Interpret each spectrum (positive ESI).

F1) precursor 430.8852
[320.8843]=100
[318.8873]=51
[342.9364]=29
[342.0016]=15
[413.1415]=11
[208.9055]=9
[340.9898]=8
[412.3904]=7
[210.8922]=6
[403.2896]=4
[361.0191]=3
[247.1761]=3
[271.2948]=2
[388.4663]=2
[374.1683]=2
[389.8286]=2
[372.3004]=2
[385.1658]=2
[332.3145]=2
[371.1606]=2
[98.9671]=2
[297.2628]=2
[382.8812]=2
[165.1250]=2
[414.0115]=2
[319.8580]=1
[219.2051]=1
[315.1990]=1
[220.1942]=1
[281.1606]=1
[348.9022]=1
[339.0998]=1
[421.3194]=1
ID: Reads as inorganic or metal-containing ion. A better scan would help confirm this. Estimated probability 0.68. Elutes at 25 s.

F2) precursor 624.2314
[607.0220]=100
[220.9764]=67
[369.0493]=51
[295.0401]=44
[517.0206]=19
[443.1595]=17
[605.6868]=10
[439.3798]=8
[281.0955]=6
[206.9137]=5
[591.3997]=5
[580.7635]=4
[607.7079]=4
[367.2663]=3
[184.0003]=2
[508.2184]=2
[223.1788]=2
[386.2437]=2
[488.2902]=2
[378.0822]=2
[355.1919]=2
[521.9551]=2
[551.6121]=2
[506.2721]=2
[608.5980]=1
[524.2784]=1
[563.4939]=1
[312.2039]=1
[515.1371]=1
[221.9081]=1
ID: Reads as siloxane background ion. A better scan would help confirm this. Estimated probability 0.93. Elutes at 36 s.

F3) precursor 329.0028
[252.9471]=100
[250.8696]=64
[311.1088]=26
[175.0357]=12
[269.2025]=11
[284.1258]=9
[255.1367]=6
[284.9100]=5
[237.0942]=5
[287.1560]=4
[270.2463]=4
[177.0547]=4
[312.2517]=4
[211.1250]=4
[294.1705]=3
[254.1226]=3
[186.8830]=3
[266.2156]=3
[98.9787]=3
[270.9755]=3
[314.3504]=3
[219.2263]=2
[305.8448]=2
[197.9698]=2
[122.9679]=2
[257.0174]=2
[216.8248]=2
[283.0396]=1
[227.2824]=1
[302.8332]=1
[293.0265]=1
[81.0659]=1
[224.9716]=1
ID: Tentative composition C9H19Cl3O4P+. The selected precursor is its M+2 isotope peak. Elutes at 64 s.

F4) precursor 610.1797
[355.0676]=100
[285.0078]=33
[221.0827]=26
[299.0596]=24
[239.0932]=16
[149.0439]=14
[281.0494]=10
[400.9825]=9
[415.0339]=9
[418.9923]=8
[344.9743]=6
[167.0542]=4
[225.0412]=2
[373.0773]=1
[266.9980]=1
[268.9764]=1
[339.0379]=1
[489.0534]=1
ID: Reads as siloxane background ion. Estimated probability 0.95. Elutes at 78 s.

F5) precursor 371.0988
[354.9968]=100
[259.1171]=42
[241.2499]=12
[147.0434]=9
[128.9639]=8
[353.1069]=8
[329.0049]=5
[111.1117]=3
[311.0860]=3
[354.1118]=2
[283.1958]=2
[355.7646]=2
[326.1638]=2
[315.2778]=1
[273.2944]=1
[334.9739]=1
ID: Reads as siloxane background ion. A better scan would help confirm this. Estimated probability 0.93. Elutes at 91 s.

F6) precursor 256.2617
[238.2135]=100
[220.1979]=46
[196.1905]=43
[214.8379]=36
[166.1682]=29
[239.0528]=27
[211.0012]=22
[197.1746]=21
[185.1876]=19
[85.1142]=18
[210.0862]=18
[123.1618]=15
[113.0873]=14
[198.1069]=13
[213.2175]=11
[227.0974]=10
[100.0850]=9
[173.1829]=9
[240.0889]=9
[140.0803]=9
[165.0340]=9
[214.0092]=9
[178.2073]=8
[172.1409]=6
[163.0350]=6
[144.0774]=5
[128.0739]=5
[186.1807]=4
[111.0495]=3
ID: Tentative composition C16H34NO+. Some main peaks are unassigned, so the spectrum may be mixed. Elutes at 98 s.

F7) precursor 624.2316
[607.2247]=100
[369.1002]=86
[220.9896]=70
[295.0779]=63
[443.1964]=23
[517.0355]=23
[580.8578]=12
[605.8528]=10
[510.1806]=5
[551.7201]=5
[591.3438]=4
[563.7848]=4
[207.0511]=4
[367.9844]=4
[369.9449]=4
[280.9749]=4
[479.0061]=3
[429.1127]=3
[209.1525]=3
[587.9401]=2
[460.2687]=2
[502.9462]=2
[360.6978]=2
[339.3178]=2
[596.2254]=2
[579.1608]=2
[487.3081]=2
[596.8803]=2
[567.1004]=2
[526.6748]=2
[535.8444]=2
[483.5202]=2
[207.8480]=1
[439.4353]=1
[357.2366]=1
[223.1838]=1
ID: Reads as siloxane background ion. A better scan would help confirm this. Estimated probability 0.93. Elutes at 100 s.

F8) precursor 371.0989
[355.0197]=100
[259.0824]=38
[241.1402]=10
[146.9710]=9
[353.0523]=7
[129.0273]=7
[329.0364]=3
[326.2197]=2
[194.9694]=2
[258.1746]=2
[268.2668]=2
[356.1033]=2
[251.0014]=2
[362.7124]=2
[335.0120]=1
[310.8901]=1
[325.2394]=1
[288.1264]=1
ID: Reads as siloxane background ion. A better scan would help confirm this. Estimated probability 0.93. Elutes at 153 s.

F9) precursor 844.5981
[184.0719]=100 (C5H15NO4P+)
[95.0851]=26 (C7H11+)
[109.1003]=19 (C8H13+)
[659.5921]=11 (C43H79O4+ (C3H8NO6P lost))
[121.1006]=9 (C9H13+)
[819.0035]=8
[133.1003]=7 (C10H13+)
[135.1158]=7 (C10H15+)
[123.1163]=7 (C9H15+)
[100.9629]=7
[608.1982]=6
[93.0691]=6 (C7H9+)
[298.2039]=6
[263.7985]=6
[144.8465]=6
[496.9099]=6
[162.0564]=5
[185.1269]=5
[321.9203]=5
[645.2846]=5
[331.1229]=5
ID: Ion C46H87NO10P+, likely [M+H]+ of C46H86NO10P; structure open. Estimated probability 0.76. Elutes at 175 s.

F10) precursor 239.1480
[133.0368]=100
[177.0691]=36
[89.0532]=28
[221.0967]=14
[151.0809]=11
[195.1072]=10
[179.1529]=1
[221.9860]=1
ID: Tentative composition C10H23O6+. A better scan would help confirm this. Some main peaks are unassigned, so the spectrum may be mixed. Elutes at 182 s.

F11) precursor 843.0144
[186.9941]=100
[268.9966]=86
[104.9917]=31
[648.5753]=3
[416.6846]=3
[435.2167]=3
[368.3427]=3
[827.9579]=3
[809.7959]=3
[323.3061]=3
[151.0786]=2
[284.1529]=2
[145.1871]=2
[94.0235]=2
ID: Likely salt cluster ion: C20H30O20Na11+. Estimated probability 0.66. Elutes at 190 s.

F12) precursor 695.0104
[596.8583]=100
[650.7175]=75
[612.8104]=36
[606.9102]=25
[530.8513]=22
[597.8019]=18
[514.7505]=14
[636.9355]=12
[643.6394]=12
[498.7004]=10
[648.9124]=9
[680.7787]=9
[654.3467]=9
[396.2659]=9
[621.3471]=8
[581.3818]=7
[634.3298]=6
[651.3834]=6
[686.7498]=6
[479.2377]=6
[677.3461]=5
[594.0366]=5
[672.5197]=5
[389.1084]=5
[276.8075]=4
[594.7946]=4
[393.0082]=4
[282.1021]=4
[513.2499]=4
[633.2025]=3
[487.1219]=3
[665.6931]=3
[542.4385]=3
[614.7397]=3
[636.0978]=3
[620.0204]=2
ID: Reads as inorganic or metal-containing ion. Estimated probability 0.65. Elutes at 194 s.

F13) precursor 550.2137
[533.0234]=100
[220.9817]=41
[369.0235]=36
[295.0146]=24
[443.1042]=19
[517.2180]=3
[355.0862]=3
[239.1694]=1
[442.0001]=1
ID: Reads as siloxane background ion. A better scan would help confirm this. Estimated probability 0.93. Elutes at 204 s.

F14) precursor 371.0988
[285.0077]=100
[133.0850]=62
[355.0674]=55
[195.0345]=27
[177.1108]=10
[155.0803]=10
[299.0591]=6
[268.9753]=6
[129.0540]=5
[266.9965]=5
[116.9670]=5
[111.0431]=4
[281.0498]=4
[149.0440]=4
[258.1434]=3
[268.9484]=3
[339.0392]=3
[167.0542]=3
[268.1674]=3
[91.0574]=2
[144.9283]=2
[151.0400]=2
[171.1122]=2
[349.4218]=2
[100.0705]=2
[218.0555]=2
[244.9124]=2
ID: Reads as siloxane background ion. Estimated probability 0.95. Elutes at 220 s.

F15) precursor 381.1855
[246.1221]=100 (C13H16N3O2+ (C3H9N3O3 lost))
[135.9962]=40
[363.1711]=34
[364.1285]=6
[228.1581]=5 (C12H22NO3+ (C4H3N5O2 lost))
[283.6983]=4
[310.0645]=4
[239.1072]=4
[219.1572]=4
[246.9568]=3
[338.0726]=3
[218.2003]=3
[161.0453]=2
[213.2660]=2
[318.0420]=2
[263.2781]=2
[321.0228]=2
[162.9410]=2
[291.2433]=2
[328.0501]=2
[281.0485]=2
[227.2523]=1
[327.2266]=1
[236.9191]=1
[351.2838]=1
[336.2767]=1
[131.0090]=1
[321.9708]=1
[343.0443]=1
[276.9609]=1
[223.0354]=1
[261.1722]=1
ID: Ion C16H25N6O5+, likely [M+H]+ of C16H24N6O5; structure open. Class: Purine nucleosides. A better scan would help confirm this. Estimated probability 0.90. Elutes at 225 s.

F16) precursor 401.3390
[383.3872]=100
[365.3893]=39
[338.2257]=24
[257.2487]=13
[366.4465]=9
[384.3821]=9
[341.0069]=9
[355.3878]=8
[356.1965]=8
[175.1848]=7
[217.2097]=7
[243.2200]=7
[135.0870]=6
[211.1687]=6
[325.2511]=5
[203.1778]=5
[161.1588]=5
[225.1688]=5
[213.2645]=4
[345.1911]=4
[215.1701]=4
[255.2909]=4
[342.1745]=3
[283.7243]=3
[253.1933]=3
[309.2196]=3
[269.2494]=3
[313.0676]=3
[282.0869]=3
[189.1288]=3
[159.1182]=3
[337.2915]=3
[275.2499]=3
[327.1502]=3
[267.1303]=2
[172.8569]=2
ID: Tentative composition C27H45O2+. A better scan would help confirm this. Some main peaks are unassigned, so the spectrum may be mixed. Elutes at 242 s.

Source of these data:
Source: Mus musculus
Study design: Lipidomics of mouse lungs during normal postnatal development, comparing post-natal day 7, day 14 and adult animals. Lipid fractions from a modified Folch extraction were analysed by LC-MS/MS.
This injection: material: lung; method: LC-MS/MS lipidomics, HSS T3 column, Velos Orbitrap, positive mode; strain: C57BL/6J
Study: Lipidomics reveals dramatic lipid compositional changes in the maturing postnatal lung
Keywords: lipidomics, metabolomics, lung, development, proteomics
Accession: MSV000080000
